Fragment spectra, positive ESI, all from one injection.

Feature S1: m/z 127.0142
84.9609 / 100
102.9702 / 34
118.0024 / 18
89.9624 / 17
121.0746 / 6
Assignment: Reads as inorganic or metal-containing ion. A better scan would help confirm this. Estimated probability 0.64. Elutes at 5.3 min.

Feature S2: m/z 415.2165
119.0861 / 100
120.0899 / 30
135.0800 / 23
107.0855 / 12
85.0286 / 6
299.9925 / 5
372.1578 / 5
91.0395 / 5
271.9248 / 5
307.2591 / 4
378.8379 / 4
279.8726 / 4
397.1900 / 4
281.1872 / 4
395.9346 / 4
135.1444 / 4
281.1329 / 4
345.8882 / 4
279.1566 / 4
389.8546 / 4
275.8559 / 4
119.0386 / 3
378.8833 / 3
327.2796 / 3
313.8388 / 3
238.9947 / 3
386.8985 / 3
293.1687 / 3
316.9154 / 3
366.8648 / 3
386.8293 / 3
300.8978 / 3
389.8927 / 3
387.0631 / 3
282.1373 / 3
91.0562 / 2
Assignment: Best ion formula, uncertain: C24H32ClN2O2+. Estimated probability 0.81. Elutes at 5.2 min.
Peaks:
  85.0286 C4H5O2+
  107.0855 C8H11+
  119.0861 C9H11+
  135.0800 C9H11O+

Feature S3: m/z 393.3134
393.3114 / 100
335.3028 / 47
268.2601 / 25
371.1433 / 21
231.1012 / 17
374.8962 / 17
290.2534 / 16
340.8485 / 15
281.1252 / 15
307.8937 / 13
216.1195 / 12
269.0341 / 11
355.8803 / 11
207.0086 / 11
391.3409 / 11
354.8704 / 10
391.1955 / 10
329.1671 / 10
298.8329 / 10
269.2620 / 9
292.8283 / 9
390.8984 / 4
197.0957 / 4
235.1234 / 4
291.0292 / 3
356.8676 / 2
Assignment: Best ion formula, uncertain: C21H42N2NaO3+. A better scan would help confirm this. Elutes at 5.3 min.

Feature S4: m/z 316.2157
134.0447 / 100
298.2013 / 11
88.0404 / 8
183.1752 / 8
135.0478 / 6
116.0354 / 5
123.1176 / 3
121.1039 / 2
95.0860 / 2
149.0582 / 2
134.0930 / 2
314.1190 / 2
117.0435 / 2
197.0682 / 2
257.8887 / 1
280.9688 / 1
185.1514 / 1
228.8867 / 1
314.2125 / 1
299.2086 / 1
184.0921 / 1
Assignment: Best ion formula, uncertain: C16H30NO5+. Estimated probability 0.80. Elutes at 5.2 min.
Peaks:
  88.0404 C3H6NO2+
  116.0354 C4H6NO3+
  134.0447 C4H8NO4+
  183.1752 C12H23O+
  298.2013 C16H28NO4+

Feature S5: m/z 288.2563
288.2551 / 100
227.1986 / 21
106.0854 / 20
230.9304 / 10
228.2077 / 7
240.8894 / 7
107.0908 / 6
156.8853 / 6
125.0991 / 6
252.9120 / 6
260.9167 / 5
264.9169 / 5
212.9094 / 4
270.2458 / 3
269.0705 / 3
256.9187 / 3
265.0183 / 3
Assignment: [M+H]+ of C16H33NO3; a weak lead is Lauryl diethanolamide, CCCCCCCCCCCC(=O)N(CCO)CCO or something close to it. Elutes at 5.2 min.

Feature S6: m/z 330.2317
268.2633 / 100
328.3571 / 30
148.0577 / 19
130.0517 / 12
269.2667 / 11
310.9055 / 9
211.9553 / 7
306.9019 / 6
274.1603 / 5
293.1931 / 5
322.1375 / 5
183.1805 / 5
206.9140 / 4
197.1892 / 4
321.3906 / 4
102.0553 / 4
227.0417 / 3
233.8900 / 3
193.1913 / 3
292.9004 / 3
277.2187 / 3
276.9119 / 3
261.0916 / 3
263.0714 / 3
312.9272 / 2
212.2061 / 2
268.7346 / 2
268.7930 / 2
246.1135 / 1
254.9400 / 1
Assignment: Best ion formula, uncertain: C17H32NO5+. A better scan would help confirm this. Some main peaks are unassigned, so the spectrum may be mixed. Elutes at 5.2 min.

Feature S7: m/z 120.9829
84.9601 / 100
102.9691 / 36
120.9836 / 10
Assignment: Reads as inorganic or metal-containing ion. A better scan would help confirm this. Estimated probability 0.73. Elutes at 5.3 min.

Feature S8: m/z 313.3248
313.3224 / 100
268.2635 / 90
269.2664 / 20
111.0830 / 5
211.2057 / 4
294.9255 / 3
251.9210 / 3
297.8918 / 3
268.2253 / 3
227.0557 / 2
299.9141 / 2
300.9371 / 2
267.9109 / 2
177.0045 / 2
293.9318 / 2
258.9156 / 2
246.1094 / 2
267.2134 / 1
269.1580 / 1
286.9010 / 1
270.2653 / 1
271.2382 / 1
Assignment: Best ion formula, uncertain: C19H41N2O+. A better scan would help confirm this. Estimated probability 0.67. Elutes at 5.3 min.
Peaks:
  268.2635 C17H34NO+
  313.3224 precursor
Structure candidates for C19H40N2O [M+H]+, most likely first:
  N-[3-(dimethylamino)propyl]tetradecanamide, CCCCCCCCCCCCCC(=O)NCCCN(C)C, p=0.12
  N-[2-(dimethylamino)ethyl]pentadecanamide, CCCCCCCCCCCCCCC(=O)NCCN(C)C, p=0.06
  something else, p=0.82

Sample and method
Sample origin: Homo sapiens
Instrument: maXis
Run details: extract: ethanol-water 1:1; clinical group: healthy; material: facial skin swab; method: C18 reverse phase, ESI positive, maXis
Study: Shiseido skin samples
